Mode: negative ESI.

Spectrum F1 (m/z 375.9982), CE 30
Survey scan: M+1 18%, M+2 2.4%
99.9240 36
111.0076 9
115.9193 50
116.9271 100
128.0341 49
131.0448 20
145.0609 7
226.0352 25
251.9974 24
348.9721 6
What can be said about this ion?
Low-mass fragments fit 128.0341 C5H6NO3-, 111.0076 C5H3O3-. Formula: undetermined. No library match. Observed at 1.1 min.

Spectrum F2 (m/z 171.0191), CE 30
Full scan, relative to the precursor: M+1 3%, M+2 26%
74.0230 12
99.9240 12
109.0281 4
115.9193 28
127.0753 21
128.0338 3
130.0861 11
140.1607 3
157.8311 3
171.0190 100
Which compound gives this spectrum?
Formula: undetermined. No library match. Observed at 1.0 min.

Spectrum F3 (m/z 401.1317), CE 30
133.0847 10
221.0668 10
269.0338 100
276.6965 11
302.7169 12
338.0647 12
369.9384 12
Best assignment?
Losses from the precursor: C6H12O6 to 221.0668. Ranked ion formulas (unconfirmed): C20H21N2O7-, score 0.10. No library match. Observed at 0.5 min.

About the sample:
Species: Mus musculus
Mass spectrometer: Thermo Q Exactive Orbitrap
This injection: method: negative mode; strain: C57BL/6; material: kidney; treatment: sham surgery; time: day 21 after surgery
Project: The metabolomic resetting effect of FG4592 in AKI to CKD transition-day 21
Accession: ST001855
